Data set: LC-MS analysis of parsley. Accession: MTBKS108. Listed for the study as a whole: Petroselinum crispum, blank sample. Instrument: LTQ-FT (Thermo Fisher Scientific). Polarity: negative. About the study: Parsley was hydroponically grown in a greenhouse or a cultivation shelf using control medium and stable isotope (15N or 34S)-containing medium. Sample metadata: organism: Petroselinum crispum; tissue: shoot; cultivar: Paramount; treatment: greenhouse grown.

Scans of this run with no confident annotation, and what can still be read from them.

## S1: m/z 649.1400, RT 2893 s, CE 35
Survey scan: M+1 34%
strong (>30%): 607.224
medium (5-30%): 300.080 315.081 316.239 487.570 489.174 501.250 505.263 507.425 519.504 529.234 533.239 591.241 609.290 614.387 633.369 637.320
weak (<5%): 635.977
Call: Tentative composition C29H29O17-. Much of the strong signal is not assigned to this ion.

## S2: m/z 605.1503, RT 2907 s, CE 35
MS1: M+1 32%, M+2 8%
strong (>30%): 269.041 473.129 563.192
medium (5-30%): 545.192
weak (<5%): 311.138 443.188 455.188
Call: Tentative composition C28H29O15-. This scan alone may not settle the call.

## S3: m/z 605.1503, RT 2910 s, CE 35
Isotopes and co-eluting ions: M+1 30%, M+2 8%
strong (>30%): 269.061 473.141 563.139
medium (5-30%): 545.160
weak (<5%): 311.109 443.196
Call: Composition C28H29O15-; not identified further. This scan alone may not settle the call.
Chance of each structure for C28H32O16 [M-H-H2O]-: 0.10 isorhamnetin-3-O-rutinoside, COc1cc(-c2oc3cc(O)cc(O)c3c(=O)c2OC2OC(COC3OC(C)C(O)C(O)C3O)C(O)C(O)C2O)ccc1O; 0.90 something else
Fragment ions: 563.139 C26H27O14- (loss of C2H2O); 311.109 C22H15O2-

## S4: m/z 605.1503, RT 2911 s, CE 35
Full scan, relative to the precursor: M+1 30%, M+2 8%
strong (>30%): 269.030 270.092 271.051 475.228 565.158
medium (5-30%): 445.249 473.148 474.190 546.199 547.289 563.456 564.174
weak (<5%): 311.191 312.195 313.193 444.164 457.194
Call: Tentative composition C28H29O15-. This scan alone may not settle the call.

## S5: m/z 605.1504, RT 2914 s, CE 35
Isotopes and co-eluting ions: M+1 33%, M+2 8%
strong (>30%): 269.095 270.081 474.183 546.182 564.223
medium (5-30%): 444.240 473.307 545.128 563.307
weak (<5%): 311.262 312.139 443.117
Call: Composition C28H29O15-; not identified further. This scan alone may not settle the call. Much of the strong signal is not assigned to this ion.

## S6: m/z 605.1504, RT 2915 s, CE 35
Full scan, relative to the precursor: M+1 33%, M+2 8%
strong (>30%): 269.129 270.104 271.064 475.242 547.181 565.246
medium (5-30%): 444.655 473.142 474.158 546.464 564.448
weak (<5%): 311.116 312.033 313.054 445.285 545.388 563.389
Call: Composition C28H29O15-; not identified further. This scan alone may not settle the call. Much of the strong signal is not assigned to this ion.

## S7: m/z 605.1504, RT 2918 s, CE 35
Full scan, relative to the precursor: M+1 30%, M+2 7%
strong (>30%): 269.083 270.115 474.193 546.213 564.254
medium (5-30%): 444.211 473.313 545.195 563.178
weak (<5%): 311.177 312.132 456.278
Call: Composition C28H29O15-; not identified further. This scan alone may not settle the call. Much of the strong signal is not assigned to this ion.

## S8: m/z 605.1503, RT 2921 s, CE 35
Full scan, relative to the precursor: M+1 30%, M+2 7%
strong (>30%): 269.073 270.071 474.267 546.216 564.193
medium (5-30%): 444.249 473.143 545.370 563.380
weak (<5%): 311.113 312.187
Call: Tentative composition C28H29O15-. This scan alone may not settle the call. Much of the strong signal is not assigned to this ion.
